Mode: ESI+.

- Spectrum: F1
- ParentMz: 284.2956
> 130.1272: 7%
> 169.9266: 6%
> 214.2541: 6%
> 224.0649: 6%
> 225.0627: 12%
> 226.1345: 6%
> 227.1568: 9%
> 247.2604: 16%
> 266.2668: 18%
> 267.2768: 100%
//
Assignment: Best ion formula, uncertain: C18H38NO+. Much of the strong signal is not assigned to this ion. Retention 0.0 min.

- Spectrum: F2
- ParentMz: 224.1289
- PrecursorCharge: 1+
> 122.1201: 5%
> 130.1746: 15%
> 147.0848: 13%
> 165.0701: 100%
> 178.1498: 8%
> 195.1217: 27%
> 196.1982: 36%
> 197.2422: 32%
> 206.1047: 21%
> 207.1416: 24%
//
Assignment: Best ion formula, uncertain: C12H18NO3+. This scan alone may not settle the call. Much of the strong signal is not assigned to this ion. Retention 0.2 min.

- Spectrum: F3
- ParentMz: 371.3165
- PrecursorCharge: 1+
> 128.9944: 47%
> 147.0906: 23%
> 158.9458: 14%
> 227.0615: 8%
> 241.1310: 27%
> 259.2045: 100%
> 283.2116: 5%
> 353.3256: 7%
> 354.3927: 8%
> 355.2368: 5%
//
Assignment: Best ion formula, uncertain: C22H43O4+. This scan alone may not settle the call. Much of the strong signal is not assigned to this ion. Retention 0.5 min.

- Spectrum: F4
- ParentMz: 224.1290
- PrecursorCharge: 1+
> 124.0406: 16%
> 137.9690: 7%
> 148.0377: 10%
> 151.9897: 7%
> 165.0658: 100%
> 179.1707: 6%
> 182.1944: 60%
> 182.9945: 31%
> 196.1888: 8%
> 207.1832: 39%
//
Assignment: Best ion formula, uncertain: C12H18NO3+. This scan alone may not settle the call. Much of the strong signal is not assigned to this ion. Retention 0.6 min.

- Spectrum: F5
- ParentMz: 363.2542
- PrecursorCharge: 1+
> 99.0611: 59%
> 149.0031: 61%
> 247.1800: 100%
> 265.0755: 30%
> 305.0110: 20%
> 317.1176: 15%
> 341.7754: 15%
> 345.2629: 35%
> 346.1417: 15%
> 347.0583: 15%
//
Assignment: Best ion formula, uncertain: C22H35O4+. This scan alone may not settle the call. Much of the strong signal is not assigned to this ion. Retention 0.7 min.

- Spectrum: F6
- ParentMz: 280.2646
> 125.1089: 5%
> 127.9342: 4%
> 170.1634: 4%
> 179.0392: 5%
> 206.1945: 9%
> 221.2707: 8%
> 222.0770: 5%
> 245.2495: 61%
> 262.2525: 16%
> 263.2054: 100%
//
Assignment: The ion is C18H34NO+. This scan alone may not settle the call. Much of the strong signal is not assigned to this ion. Retention 0.7 min.

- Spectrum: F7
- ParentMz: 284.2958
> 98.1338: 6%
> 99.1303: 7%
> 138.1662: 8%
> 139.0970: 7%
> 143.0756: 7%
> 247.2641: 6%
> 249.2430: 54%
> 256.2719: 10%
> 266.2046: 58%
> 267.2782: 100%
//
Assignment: Best ion formula, uncertain: C18H38NO+. Much of the strong signal is not assigned to this ion. Retention 0.9 min.

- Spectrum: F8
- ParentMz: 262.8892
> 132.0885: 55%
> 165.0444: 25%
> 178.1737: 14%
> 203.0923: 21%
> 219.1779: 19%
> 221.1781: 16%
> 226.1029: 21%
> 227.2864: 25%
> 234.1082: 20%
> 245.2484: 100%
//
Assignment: Reads as inorganic or metal-containing ion. This scan alone may not settle the call. Confidence 0.78. Retention 1.0 min.

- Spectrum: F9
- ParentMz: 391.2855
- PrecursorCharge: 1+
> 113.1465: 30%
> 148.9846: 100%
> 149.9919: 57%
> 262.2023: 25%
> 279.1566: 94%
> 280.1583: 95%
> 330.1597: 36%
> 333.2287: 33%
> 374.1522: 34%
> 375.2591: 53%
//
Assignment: Best ion formula, uncertain: C24H39O4+. This scan alone may not settle the call. Much of the strong signal is not assigned to this ion. Retention 1.2 min.

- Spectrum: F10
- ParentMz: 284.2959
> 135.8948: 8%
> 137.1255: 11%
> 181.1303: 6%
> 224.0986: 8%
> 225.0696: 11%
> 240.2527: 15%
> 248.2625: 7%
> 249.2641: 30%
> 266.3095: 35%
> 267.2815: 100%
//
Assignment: Best ion formula, uncertain: C18H38NO+. Much of the strong signal is not assigned to this ion. Retention 1.3 min.

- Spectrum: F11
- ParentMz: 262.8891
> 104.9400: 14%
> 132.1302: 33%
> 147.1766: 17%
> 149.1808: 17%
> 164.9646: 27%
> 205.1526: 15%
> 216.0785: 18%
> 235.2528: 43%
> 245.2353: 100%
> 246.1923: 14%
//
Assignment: Reads as inorganic or metal-containing ion. This scan alone may not settle the call. Confidence 0.78. Retention 1.4 min.

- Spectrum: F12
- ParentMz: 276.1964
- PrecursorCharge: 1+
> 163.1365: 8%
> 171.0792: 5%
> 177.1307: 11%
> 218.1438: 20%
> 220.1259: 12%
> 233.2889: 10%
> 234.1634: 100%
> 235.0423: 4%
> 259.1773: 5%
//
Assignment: Best ion formula, uncertain: C17H26NO2+. This scan alone may not settle the call. Retention 1.5 min.

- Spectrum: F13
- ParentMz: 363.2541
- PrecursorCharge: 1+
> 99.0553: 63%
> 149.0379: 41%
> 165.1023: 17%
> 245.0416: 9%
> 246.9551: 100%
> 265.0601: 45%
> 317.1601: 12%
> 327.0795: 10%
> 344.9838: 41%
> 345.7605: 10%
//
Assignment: Best ion formula, uncertain: C22H35O4+. This scan alone may not settle the call. Much of the strong signal is not assigned to this ion. Retention 1.6 min.

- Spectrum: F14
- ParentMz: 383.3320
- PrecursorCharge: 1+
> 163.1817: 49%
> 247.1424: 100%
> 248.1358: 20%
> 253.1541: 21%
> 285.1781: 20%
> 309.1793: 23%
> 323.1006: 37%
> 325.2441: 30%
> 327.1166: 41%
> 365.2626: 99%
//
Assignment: Best ion formula, uncertain: C27H43O+. This scan alone may not settle the call. Much of the strong signal is not assigned to this ion. Retention 1.6 min.

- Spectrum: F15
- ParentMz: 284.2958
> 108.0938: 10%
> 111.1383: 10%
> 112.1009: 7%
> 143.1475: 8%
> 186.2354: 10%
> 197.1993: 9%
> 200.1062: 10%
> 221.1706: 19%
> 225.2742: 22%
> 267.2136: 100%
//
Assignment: Best ion formula, uncertain: C18H38NO+. Much of the strong signal is not assigned to this ion. Retention 1.7 min.

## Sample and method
Organism: Homo sapiens
MS platform: LTQ Orbitrap Velos
Study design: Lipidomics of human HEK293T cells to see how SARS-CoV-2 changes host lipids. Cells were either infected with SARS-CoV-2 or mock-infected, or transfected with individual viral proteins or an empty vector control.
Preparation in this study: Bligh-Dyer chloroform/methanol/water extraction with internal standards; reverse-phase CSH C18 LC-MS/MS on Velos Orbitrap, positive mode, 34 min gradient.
Material: cells
Strain: HEK293T-ACE2
Treatment: mock infection
Dataset: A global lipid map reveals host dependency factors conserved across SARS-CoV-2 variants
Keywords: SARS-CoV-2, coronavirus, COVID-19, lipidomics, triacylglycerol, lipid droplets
